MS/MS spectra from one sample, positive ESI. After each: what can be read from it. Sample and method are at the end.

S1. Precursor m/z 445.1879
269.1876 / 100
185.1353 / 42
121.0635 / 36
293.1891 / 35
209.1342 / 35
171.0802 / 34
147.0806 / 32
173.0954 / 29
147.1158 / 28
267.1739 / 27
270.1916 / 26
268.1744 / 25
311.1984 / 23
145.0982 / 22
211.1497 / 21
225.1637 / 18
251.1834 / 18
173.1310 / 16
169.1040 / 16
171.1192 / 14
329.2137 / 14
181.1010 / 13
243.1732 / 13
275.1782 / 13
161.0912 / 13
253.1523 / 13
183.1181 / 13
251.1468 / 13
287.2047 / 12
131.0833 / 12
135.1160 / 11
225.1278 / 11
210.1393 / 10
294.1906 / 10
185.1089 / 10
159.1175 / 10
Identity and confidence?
Formula candidates: C22H29N4O4S+, score 0.13. Retention 235 s.

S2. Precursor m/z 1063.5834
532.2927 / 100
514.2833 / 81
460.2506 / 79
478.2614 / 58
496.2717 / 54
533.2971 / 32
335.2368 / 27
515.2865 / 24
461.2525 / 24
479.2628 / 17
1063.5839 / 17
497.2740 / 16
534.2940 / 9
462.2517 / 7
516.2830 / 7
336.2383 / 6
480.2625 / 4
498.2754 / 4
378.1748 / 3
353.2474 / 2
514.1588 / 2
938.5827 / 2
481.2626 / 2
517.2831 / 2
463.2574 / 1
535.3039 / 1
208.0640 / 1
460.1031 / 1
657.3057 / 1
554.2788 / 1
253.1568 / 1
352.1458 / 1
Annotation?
Composition C52H91N2O16S2+; not identified further. Retention 240 s.

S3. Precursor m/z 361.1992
147.0802 / 100 C10H11O+
171.0809 / 59 C12H11O+
173.0977 / 50
223.1117 / 32
121.0628 / 24
266.1647 / 20
265.1569 / 17 C19H21O+
237.1259 / 17
135.0803 / 16 C9H11O+
158.0722 / 16
211.1098 / 15 C15H15O+
251.1407 / 14 C18H19O+
289.1617 / 14
239.1416 / 14 C17H19O+
185.0933 / 14
267.1758 / 13 C19H23O+
161.0955 / 11 C11H13O+
119.0837 / 10 C9H11+
148.0843 / 10
159.0801 / 10 C11H11O+
199.1134 / 9
145.0648 / 9 C10H9O+
221.0938 / 9
249.1248 / 9 C18H17O+
225.1261 / 8 C16H17O+
133.0658 / 8 C9H9O+
235.1048 / 8
197.0996 / 8
274.1330 / 8
210.1008 / 8
174.0959 / 8
226.1283 / 8
172.0845 / 7
187.1004 / 7
279.1794 / 6
248.1200 / 6
What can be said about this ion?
Likely prednisolone, CC12C=CC(=O)C=C1CCC1C2C(O)CC2(C)C1CCC2(O)C(=O)CO or a close isomer (C21H28O5, [M+H]+). Retention 240 s.
Candidates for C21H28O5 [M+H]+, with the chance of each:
- prednisolone, CC12C=CC(=O)C=C1CCC1C2C(O)CC2(C)C1CCC2(O)C(=O)CO 41%
- CC12C=CC(=O)C=C1C(O)CC1C2CCC2(C)C1CCC2(O)C(=O)CO 14%
- CC12C=CC(=O)C=C1CCC1C2CCC2(C)C(O)(C(=O)CO)CCC12O 8%
- CC1CC2C3CCC4=CC(=O)C=CC4(C)C3C(O)CC2(O)C1C(=O)CO 8%
- CC12C=CC(=O)C=C1CC(O)C1C2CCC2(C)C1CCC2(O)C(=O)CO 7%
- none of these 22%

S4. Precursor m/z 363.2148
267.1735 / 100 C19H23O+
269.1899 / 57 C19H25O+
285.1862 / 54 C19H25O2+
185.1309 / 46 C14H17+
173.0977 / 45
327.1964 / 42 C21H27O3+
225.1620 / 39 C17H21+
121.0611 / 39
239.1443 / 38
145.1012 / 37 C11H13+
251.1452 / 37
147.0795 / 37 C10H11O+
189.0891 / 36 C12H13O2+
161.0969 / 34 C11H13O+
159.1142 / 32
183.1181 / 31
227.1434 / 29 C16H19O+
309.1769 / 28
199.1176 / 27
223.1494 / 27
345.2047 / 25 C21H29O4+
123.0802 / 25 C8H11O+
163.1121 / 24 C11H15O+
185.0936 / 23
169.1022 / 23
213.1264 / 22 C15H17O+
171.0814 / 22 C12H11O+
201.1295 / 22
119.0852 / 22 C9H11+
363.2099 / 21
211.1494 / 21 C16H19+
157.1046 / 20
147.1156 / 20 C11H15+
135.0789 / 20 C9H11O+
105.0687 / 19 C8H9+
279.1744 / 19 C20H23O+
What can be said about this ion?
Ion C21H31O5+, likely [M+H]+ of C21H30O5; structure open. Retention 244 s.
Candidates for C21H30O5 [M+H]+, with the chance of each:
- CC12CCC(=O)CC1=CCC1C2C(O)CC2(C)C1CCC2(O)C(=O)CO 10%
- CC12CCC(=O)C=C1C(O)CC1C2CCC2(C)C1CCC2(O)C(=O)CO 5%
- Hydrocortisone, CC12CCC(=O)C=C1CCC1C2C(O)CC2(C)C1CCC2(O)C(=O)CO 3%
- none of these 82%

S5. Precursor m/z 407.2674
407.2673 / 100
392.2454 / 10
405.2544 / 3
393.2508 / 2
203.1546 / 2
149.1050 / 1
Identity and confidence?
Formula candidates: C26H35N2O2+, score 0.68. The first would be C26H34N2O2 as [M+H]+. Retention 246 s.

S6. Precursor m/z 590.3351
209.1330 / 100 C16H17+
267.1691 / 82
393.2759 / 77 C27H37O2+
249.1632 / 72 C19H21+
126.0209 / 71 C2H8NO3S+
375.2661 / 61 C27H35O+
536.2993 / 59
518.2979 / 50
265.1572 / 46 C19H21O+
500.2900 / 44 C22H46NO9S+
250.1098 / 44 C10H20NO4S+
247.1482 / 42 C19H19+
251.1797 / 42 C19H23+
391.2648 / 40
363.2656 / 40 C26H35O+
373.2529 / 37
347.2716 / 37 C26H35+
207.1160 / 35 C16H15+
534.2864 / 34
223.1426 / 31
250.1687 / 28
516.2799 / 27
518.2626 / 27
222.0803 / 26 C8H16NO4S+
237.1623 / 24 C18H21+
195.1181 / 23 C12H19S+
210.1349 / 23
517.2799 / 23 C26H45O8S+
281.1877 / 22 C20H25O+
283.1664 / 22 C19H23O2+
537.2978 / 22
221.1331 / 21 C17H17+
498.2656 / 21 C25H40NO9+
269.1913 / 20
211.1456 / 20 C16H19+
225.1253 / 20 C16H17O+
What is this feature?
Ion C29H52NO9S+, likely [M+H]+ of C29H51NO9S; structure open. This scan alone may not settle the call. Retention 246 s.

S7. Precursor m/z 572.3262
502.2960 / 100
211.1490 / 58
377.2806 / 54 C27H37O+
209.1338 / 49 C13H21S+
570.2393 / 41
253.1923 / 35 C19H25+
250.1122 / 35 C10H20NO4S+
520.3069 / 34
251.1828 / 33
279.2108 / 26
126.0209 / 25 C2H8NO3S+
395.2769 / 24
225.1637 / 23 C17H21+
393.2712 / 22
491.3331 / 22 C29H47O6+
269.1911 / 21
503.2990 / 21
145.1035 / 19 C8H17S+
267.1738 / 19 C19H23O+
223.1486 / 19 C17H19+
241.1962 / 18
252.1848 / 18
378.2779 / 17 C26H36NO+
500.2663 / 16 C25H42NO7S+
349.2919 / 16
295.2057 / 16
197.1264 / 15
213.1567 / 15
375.2667 / 14 C27H35O+
271.2065 / 14
222.0769 / 14
492.3500 / 13
212.1519 / 13
473.3229 / 13 C29H45O5+
199.1515 / 13 C12H23S+
420.2150 / 13
What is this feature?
Composition C29H50NO8S+; not identified further. This scan alone may not settle the call. Retention 247 s.

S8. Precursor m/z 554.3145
250.1126 / 100
257.1879 / 97 C18H25O+
502.2964 / 94
239.1781 / 81 C18H23+
393.2758 / 70 C27H37O2+
518.2888 / 68 C29H44NO5S+
126.0215 / 67 C2H8NO3S+
211.1488 / 64 C16H19+
520.3052 / 61
269.1898 / 58 C19H25O+
209.1310 / 55 C16H17+
251.1779 / 54 C19H23+
536.2941 / 49
375.2670 / 44 C27H35O+
377.2835 / 43
500.2762 / 40
252.1870 / 39
265.1927 / 35 C20H25+
197.1333 / 34 C15H17+
394.2877 / 33
267.1668 / 32
253.1966 / 30
222.0782 / 28 C8H16NO4S+
411.2650 / 27
249.1666 / 26
159.1165 / 26 C12H15+
376.2656 / 26
277.1899 / 25
279.2049 / 24
183.1130 / 24
365.2776 / 22
537.2963 / 21
378.2863 / 21
195.1168 / 20 C15H15+
241.1964 / 20
187.1479 / 20 C14H19+
Annotation?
Ion formula probably C29H48NO7S+. Retention 248 s.

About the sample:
Source given for the study: animalia
Instrument: maXis
Preparation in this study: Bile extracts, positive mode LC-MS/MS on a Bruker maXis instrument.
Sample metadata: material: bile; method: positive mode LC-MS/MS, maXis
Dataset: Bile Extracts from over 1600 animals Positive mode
